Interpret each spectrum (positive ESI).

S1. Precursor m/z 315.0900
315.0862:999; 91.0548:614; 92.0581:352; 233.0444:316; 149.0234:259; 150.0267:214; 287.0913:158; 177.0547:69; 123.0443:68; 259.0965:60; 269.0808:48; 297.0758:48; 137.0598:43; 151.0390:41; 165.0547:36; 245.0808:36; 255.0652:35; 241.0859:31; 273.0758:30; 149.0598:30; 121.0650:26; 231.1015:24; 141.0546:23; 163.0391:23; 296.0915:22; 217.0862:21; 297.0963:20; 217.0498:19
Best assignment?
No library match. Formula: undetermined. Small ions: 123.0443 C7H7O2+, 91.0548 C7H7+. Eluted at 30.0 min.

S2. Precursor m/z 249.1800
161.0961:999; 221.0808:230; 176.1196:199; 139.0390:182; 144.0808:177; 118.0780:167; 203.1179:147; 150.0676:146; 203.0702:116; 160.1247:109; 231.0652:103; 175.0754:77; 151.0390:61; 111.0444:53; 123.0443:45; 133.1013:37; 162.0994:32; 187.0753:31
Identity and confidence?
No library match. Formula: undetermined. Eluted at 30.0 min.

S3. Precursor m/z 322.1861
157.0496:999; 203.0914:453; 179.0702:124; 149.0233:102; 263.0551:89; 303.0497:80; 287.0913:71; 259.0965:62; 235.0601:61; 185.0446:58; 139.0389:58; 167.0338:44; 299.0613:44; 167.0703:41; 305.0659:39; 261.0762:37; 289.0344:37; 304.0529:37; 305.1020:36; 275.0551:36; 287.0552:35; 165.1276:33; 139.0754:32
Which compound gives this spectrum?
Ion formula probably C14H28NO7+. Estimated probability 0.81. Eluted at 30.1 min.
Peak formulas, by exact mass: 139.0389 = C7H7O3+ (C7H21NO4 lost); 149.0233 = C8H5O3+ (C6H23NO4 lost); 157.0496 = C7H9O4+ (C7H19NO3 lost); 167.0338 = C8H7O4+ (C6H21NO3 lost); 167.0703 = C9H11O3+ (C5H17NO4 lost); 203.0914 = C9H15O5+ (C5H13NO2 lost)

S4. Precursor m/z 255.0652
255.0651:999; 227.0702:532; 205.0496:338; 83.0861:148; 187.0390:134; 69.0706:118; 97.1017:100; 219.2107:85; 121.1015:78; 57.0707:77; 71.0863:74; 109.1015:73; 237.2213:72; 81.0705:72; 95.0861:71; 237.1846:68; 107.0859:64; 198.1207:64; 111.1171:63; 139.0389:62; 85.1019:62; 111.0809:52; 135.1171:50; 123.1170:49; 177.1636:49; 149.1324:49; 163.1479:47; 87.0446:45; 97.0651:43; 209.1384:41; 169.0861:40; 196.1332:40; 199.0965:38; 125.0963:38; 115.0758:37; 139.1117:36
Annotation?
Ion formula probably C15H11O4+. Eluted at 30.1 min.

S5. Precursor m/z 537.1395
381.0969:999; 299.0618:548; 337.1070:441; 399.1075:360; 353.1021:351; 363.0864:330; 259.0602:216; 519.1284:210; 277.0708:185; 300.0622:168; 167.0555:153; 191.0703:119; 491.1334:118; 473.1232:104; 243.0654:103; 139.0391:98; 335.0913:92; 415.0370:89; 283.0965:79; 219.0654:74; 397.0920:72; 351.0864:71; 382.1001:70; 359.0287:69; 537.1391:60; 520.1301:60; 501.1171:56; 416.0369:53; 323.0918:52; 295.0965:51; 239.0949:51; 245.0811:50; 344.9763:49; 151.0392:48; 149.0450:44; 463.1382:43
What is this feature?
C28H25O11+; most likely C28H24O11 as [M+H]+. No structure assigned. Estimated probability 0.78. Eluted at 30.2 min.
Peak formulas, by exact mass: 139.0391 = C7H7O3+; 149.0450 = C5H9O5+; 151.0392 = C8H7O3+; 167.0555 = C5H11O6+; 191.0703 = C11H11O3+; 219.0654 = C12H11O4+; 243.0654 = C14H11O4+; 245.0811 = C14H13O4+; 259.0602 = C14H11O5+; 277.0708 = C14H13O6+; 283.0965 = C17H15O4+; 295.0965 = C18H15O4+; 299.0618 = C9H15O11+; 323.0918 = C19H15O5+; 335.0913 = C20H15O5+; 337.1070 = C20H17O5+; 351.0864 = C20H15O6+ (C8H10O5 lost); 353.1021 = C20H17O6+ (C8H8O5 lost); 363.0864 = C21H15O6+ (C7H10O5 lost); 381.0969 = C21H17O7+ (C7H8O4 lost); 397.0920 = C21H17O8+ (C7H8O3 lost); 399.1075 = C21H19O8+ (C7H6O3 lost); 463.1382 = C26H23O8+ (C2H2O3 lost); 473.1232 = C27H21O8+ (CH2O2 + H2O lost); 491.1334 = C27H23O9+ (CH2O2 lost); 519.1284 = C28H23O10+ (H2O lost); 537.1391 = C28H25O11+ precursor

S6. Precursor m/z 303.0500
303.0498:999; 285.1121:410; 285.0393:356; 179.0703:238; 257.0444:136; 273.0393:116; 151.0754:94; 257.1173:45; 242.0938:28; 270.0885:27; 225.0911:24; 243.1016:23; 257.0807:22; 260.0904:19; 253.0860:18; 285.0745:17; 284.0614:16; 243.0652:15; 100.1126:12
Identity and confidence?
Ion formula C15H11O7+; adduct and structure open. Eluted at 30.2 min.

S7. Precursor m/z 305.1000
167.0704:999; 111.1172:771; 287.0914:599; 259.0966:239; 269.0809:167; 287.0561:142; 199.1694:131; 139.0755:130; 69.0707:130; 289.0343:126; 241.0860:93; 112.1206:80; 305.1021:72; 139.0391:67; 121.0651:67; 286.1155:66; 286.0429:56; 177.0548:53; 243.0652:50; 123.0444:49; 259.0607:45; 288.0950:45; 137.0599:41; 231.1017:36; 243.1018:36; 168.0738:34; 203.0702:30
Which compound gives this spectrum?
C16H17O6+; most likely C16H16O6 as [M+H]+. No structure assigned. Estimated probability 0.89. Eluted at 30.2 min.
Peak formulas, by exact mass: 69.0707 = C5H9+; 121.0651 = C8H9O+ (C8H8O5 lost); 123.0444 = C7H7O2+ (C9H10O4 lost); 137.0599 = C8H9O2+ (C8H8O4 lost); 139.0391 = C7H7O3+ (C9H10O3 lost); 139.0755 = C8H11O2+ (C8H6O4 lost); 167.0704 = C9H11O3+ (C7H6O3 lost); 177.0548 = C10H9O3+ (C6H8O3 lost); 241.0860 = C15H13O3+ (CH2O2 + H2O lost); 243.0652 = C14H11O4+ (C2H6O2 lost); 259.0607 = C14H11O5+ (C2H6O lost); 259.0966 = C15H15O4+ (CH2O2 lost); 269.0809 = C16H13O4+ (2 H2O lost); 287.0914 = C16H15O5+ (H2O lost); 305.1021 = C16H17O6+ precursor

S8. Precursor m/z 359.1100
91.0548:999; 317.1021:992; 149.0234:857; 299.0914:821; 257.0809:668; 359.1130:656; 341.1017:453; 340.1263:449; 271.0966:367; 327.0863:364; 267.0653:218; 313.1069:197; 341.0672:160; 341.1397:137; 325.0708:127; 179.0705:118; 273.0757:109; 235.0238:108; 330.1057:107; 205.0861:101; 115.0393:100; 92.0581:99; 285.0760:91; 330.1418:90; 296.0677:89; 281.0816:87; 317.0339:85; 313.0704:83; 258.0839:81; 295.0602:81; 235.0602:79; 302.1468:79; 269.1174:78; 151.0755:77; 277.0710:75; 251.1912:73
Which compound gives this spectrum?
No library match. Formula candidates: C17H20NaO7+ 0.77. The first would be C17H20O7 as [M+Na]+. If C17H20NaO7+: fragment formulas: 341.1017 C17H18NaO6+, 327.0863 C16H16NaO6+, 317.1021 C17H17O6+, 313.1069 C16H18NaO5+, 313.0704 C15H14NaO6+, 299.0914 C17H15O5+, 285.0760 C16H13O5+, 281.0816 C17H13O4+, 277.0710 C14H13O6+, 273.0757 C15H13O5+, 271.0966 C16H15O4+, 267.0653 C16H11O4+, 257.0809 C15H13O4+, 235.0602 C12H11O5+, 235.0238 C11H7O6+, 205.0861 C12H13O3+, 179.0705 C10H11O3+, 151.0755 C9H11O2+, 149.0234 C8H5O3+, 115.0393 C5H7O3+, 91.0548 C7H7+. Eluted at 30.3 min.

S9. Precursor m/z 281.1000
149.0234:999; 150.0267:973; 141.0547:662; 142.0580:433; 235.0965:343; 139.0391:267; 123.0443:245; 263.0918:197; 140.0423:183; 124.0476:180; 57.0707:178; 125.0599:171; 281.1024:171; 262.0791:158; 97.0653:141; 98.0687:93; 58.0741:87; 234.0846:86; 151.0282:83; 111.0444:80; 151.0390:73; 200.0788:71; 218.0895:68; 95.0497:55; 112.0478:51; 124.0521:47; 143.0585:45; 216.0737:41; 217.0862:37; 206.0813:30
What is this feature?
The ion at 141.0547 would be the monomer if this is a proton-bound dimer. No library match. Formula: undetermined. Small ions: 125.0599 C7H9O2+, 123.0443 C7H7O2+, 111.0444 C6H7O2+, 97.0653 C6H9O+, 95.0497 C6H7O+, 57.0707 C4H9+. Eluted at 30.3 min.

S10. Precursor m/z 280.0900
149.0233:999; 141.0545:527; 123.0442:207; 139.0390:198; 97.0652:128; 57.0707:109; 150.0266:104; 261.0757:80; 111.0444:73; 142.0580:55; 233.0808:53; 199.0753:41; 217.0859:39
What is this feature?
C14H15O6+; most likely C14H14O6 as [M+H]+. No structure assigned. The selected precursor is its M+1 isotope peak. Estimated probability 0.82. Eluted at 30.3 min.

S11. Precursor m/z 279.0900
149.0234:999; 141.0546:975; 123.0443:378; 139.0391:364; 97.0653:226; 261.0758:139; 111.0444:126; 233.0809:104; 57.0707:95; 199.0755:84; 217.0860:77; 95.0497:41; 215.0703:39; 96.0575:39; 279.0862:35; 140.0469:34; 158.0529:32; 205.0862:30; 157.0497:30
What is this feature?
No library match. Formula candidates: C11H19O6S+ 0.39. Small ions: 123.0443 C7H7O2+, 111.0444 C6H7O2+, 97.0653 C6H9O+, 57.0707 C4H9+. Eluted at 30.3 min.

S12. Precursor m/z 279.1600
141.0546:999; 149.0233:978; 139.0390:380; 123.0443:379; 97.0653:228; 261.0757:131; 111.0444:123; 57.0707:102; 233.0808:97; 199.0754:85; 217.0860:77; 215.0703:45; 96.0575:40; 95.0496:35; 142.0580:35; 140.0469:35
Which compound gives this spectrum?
C16H23O4+; most likely C16H22O4 as [M+H]+. No structure assigned. Estimated probability 0.82. Eluted at 30.3 min.
Structure candidates for C16H22O4 [M+H]+, most likely first: Dibutyl terephthalate, CCCCOC(=O)c1ccc(C(=O)OCCCC)cc1: 10%; dibutyl benzene-1,3-dicarboxylate, CCCCOC(=O)c1cccc(C(=O)OCCCC)c1: 4%; none of these: 86%
Peak formulas, by exact mass: 57.0707 = C4H9+; 97.0653 = C6H9O+ (C10H14O3 lost); 111.0444 = C6H7O2+ (C10H16O2 lost); 123.0443 = C7H7O2+ (C9H16O2 lost); 139.0390 = C7H7O3+ (C9H16O lost); 141.0546 = C7H9O3+ (C9H14O lost); 149.0233 = C8H5O3+ (C8H18O lost); 199.0754 = C13H11O2+ (C3H12O2 lost); 217.0860 = C13H13O3+ (C3H10O lost)

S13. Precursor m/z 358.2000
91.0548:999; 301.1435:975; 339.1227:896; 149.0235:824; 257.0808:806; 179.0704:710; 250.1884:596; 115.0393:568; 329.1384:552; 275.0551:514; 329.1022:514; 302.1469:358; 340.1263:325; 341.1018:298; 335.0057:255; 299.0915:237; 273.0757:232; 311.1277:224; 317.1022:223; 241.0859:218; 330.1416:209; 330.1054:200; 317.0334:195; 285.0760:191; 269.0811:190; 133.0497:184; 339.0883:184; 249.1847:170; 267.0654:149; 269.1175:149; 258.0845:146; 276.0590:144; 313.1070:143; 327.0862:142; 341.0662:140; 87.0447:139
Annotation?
Ion formula probably C21H28NO4+. A better scan would help confirm this. Eluted at 30.5 min.

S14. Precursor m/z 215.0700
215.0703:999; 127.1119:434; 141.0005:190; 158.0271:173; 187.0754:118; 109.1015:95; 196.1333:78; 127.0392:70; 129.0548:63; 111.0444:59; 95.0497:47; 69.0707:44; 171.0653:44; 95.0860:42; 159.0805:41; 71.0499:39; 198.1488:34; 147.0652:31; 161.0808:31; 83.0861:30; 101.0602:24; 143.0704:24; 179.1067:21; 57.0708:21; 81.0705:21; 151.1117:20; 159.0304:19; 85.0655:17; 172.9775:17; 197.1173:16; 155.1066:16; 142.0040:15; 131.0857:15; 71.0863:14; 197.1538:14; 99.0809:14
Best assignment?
Ion formula probably C13H11O3+. Another ion of the same compound would help confirm this. Eluted at 30.5 min.

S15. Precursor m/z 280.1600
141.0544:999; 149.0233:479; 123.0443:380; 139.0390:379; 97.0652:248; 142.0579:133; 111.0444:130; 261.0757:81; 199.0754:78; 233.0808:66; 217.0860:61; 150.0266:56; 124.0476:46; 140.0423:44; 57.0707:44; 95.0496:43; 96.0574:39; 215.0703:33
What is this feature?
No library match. Formula: undetermined. Eluted at 30.5 min.

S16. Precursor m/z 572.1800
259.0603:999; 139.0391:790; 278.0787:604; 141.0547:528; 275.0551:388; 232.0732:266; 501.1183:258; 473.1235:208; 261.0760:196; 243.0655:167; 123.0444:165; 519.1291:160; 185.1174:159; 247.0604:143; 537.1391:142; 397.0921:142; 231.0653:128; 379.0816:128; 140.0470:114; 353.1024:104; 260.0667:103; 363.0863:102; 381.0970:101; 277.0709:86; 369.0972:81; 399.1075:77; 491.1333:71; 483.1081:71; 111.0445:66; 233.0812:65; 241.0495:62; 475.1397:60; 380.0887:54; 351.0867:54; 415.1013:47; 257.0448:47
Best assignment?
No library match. Formula candidates: C28H31ClN3O8+ 0.10. Small ions: 123.0444 C7H7O2+, 111.0445 C6H7O2+. Eluted at 30.5 min.

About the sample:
Organism: Aspergillus nidulans
MS platform: Q Exactive
Study design: Aspergillus nidulans wild type is compared with a strain in which the histone deacetylase RpdA is knocked down, to see how HDAC loss changes the secondary metabolome. Three biological replicates of each strain were extracted with organic solvent.
Preparation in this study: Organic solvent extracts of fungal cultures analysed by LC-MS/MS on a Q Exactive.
Extract: organic solvent extract
Genotype: rpdA knockdown
Strain: FGSC A4
Title: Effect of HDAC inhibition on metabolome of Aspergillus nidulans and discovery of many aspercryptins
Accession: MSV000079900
